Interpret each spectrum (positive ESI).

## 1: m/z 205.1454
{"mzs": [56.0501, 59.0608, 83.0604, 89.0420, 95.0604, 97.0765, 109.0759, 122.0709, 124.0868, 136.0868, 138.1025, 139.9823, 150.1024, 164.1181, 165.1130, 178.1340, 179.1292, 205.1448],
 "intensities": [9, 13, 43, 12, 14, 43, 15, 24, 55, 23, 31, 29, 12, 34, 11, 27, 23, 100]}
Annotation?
Tentative composition C11H17N4+. Estimated probability 0.81. tR 0.1 min.
Peaks: 56.0501 C3H6N+; 59.0608 C2H7N2+; 83.0604 C4H7N2+; 95.0604 C5H7N2+; 97.0765 C5H9N2+; 109.0759 C6H9N2+ loss of C5H8N2; 122.0709 C6H8N3+ loss of C5H9N; 124.0868 C6H10N3+ loss of C5H7N; 136.0868 C7H10N3+ loss of C4H7N; 138.1025 C7H12N3+ loss of C4H5N; 150.1024 C8H12N3+ loss of C3H5N; 164.1181 C9H14N3+ loss of C2H3N; 165.1130 C8H13N4+ loss of C3H4; 178.1340 C10H16N3+ loss of HCN; 179.1292 C9H15N4+ loss of C2H2; 205.1448 C11H17N4+ (precursor)

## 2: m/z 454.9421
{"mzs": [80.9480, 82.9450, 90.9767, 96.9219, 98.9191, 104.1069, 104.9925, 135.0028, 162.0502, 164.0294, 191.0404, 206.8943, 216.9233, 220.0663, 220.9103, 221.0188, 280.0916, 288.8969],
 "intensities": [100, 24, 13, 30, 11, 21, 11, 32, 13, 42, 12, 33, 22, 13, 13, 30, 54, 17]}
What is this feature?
Low-mass fragments fit 104.1069 C5H14NO+. tR 0.3 min.

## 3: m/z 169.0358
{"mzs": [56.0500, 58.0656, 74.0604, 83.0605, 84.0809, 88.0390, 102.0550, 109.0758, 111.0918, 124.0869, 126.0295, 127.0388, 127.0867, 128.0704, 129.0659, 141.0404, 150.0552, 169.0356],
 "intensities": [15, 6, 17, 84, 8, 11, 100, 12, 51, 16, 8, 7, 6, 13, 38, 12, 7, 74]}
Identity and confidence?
Tentative composition C5H5N4O3+. This scan alone may not settle the call. Some main peaks are unassigned, so the spectrum may be mixed. tR 0.4 min.

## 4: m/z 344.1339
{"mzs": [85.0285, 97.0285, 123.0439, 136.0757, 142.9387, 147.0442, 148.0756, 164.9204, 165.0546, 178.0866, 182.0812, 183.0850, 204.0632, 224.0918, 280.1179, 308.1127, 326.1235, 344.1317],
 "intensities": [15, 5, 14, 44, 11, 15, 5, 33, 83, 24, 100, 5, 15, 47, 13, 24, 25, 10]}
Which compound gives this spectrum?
Tentatively O=C(O)C(Cc1ccc(O)cc1)NC1OC(CO)C(O)C(O)C1O or a related isomer (C15H21NO8, [M+H]+). Estimated probability 0.51. tR 0.4 min.
Ranked candidates for C15H21NO8 [M+H]+: O=C(O)C(Cc1ccc(O)cc1)NC1OC(CO)C(O)C(O)C1O (38%); O=C(O)C(Cc1ccc(O)cc1)NC1(CO)OC(CO)C(O)C1O (5%); N-Fructosyl tyrosine, O=C(O)C(Cc1ccc(O)cc1)NCC1(O)OC(CO)C(O)C1O (4%); NC(Cc1ccc(O)cc1)C(=O)OCC1OC(O)C(O)C(O)C1O (4%); other (49%)
Peaks: 85.0285 C4H5O2+; 97.0285 C5H5O2+; 123.0439 C7H7O2+; 136.0757 C8H10NO+; 147.0442 C9H7O2+; 148.0756 C9H10NO+; 165.0546 C9H9O3+; 178.0866 C10H12NO2+; 182.0812 C9H12NO3+; 224.0918 C11H14NO4+; 280.1179 C14H18NO5+ loss of CH2O2 + H2O; 308.1127 C15H18NO6+ loss of 2 H2O; 326.1235 C15H20NO7+ loss of H2O; 344.1317 C15H22NO8+ (precursor)

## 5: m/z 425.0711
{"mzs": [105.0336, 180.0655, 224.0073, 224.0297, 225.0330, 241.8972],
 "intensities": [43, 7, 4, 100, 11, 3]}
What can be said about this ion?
Tentative formulas, best first: C12H18N4O11P+ 0.20. tR 1.5 min.

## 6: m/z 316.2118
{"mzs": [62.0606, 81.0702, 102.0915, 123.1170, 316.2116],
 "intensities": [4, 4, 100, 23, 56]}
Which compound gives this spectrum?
C16H30NO5+; most likely C16H29NO5 as [M+H]+. No structure assigned. Estimated probability 0.90. tR 1.6 min.
Ranked candidates for C16H29NO5 [M+H]+: COC(=O)CCC(=O)OCCN1C(C)(C)CC(O)CC1(C)C (11%); CC1(C)CC(OC(=O)CCCC(=O)O)CC(C)(C)N1CCO (in silico) (3%); COC(=O)CCC(=O)OC1CC(C)(C)N(CCO)C(C)(C)C1 (in silico) (3%); other (83%)
Peaks: 102.0915 C5H12NO+; 123.1170 C9H15+; 316.2116 C16H30NO5+ (precursor)

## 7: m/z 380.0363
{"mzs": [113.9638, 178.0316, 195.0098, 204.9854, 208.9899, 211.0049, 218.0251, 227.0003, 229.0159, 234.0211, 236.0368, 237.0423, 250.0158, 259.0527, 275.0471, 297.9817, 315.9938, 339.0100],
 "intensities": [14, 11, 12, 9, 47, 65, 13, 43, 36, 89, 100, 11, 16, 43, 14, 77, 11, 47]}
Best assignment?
Reads as iron adduct ion (FeC16H20O5S+). Estimated probability 0.75. tR 2.7 min.

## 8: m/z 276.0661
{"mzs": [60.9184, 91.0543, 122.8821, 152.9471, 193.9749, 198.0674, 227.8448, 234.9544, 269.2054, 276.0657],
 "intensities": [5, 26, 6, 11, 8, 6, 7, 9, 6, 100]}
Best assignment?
Composition C12H15NNaO3S+; not identified further. This ion alone may not settle the call. tR 2.9 min.

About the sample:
Species: Rattus norvegicus
MS platform: Q Exactive
Preparation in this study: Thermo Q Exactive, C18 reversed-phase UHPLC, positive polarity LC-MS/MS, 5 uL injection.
Material: plasma
Method: C18 RP-UHPLC, Q Exactive, positive mode
